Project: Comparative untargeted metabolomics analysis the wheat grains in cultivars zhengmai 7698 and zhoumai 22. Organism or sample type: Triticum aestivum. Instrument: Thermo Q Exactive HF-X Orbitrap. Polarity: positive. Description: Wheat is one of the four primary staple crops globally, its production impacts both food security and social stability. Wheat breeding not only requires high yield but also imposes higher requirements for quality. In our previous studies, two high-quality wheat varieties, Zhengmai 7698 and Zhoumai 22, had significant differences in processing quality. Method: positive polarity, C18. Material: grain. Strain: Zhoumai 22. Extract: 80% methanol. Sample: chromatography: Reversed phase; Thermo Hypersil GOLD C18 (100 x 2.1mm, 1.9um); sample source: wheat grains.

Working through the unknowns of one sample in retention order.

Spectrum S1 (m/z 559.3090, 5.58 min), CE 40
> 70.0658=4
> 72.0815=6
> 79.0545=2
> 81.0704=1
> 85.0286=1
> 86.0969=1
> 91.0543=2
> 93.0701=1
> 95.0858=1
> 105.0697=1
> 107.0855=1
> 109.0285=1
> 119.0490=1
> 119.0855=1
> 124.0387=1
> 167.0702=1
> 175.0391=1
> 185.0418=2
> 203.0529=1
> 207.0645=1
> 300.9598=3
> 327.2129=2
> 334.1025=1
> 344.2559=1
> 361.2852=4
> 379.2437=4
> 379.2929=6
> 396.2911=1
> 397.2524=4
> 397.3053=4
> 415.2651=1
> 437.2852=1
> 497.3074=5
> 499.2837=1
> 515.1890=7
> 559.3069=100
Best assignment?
Small ions: 119.0855 C9H11+, 109.0285 C6H5O2+, 107.0855 C8H11+, 105.0697 C8H9+, 95.0858 C7H11+, 93.0701 C7H9+, 91.0543 C7H7+, 86.0969 C5H12N+, 85.0286 C4H5O2+, 81.0704 C6H9+, 79.0545 C6H7+, 72.0815 C4H10N+, 70.0658 C4H8N+. Often a marker: 91.0543 (benzyl or tropylium), 70.0658 (proline immonium); isomers are possible.

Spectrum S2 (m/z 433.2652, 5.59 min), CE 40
> 58.0659=1 C3H8N+
> 67.0550=1 C5H7+
> 70.0658=3 C4H8N+
> 72.0814=3 C4H10N+
> 81.0705=1 C6H9+
> 93.0703=1 C7H9+
> 95.0859=1 C7H11+
> 167.0711=1 C9H11O3+
> 181.0496=2 C9H9O4+
> 185.0814=1 C9H13O4+
> 228.1600=1 C12H22NO3+
> 245.1866=1 C12H25N2O3+
> 271.0602=7
> 272.0654=1
> 283.0608=1
> 300.9603=1
> 313.0456=1
> 317.1728=2 C17H26NaO4+
> 379.2962=1
> 397.3058=1
> 403.1342=1
> 415.2566=4 C22H36N2NaO4+
> 415.3176=5
> 433.2704=100 precursor
What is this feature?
Tentative composition C22H38N2NaO5+. Another ion of the same compound would help confirm this. (p = 0.56)

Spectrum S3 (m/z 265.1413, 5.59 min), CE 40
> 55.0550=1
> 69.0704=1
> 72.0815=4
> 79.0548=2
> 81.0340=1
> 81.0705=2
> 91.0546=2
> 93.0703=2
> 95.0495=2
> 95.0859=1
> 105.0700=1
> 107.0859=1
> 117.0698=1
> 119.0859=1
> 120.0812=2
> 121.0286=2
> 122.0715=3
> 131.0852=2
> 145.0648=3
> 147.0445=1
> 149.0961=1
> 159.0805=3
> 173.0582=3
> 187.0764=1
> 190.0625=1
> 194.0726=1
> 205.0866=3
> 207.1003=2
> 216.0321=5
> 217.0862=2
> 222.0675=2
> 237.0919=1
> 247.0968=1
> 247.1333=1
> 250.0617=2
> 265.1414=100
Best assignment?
Small ions: 122.0715 C6H8N3+, 120.0812 C8H10N+, 107.0859 C8H11+, 95.0859 C7H11+, 95.0495 C6H7O+, 93.0703 C7H9+, 81.0705 C6H9+, 81.0340 C5H5O+, 79.0548 C6H7+, 72.0815 C4H10N+, 69.0704 C5H9+, 55.0550 C4H7+. Often a marker: 120.0812 (phenylalanine immonium); isomers are possible.
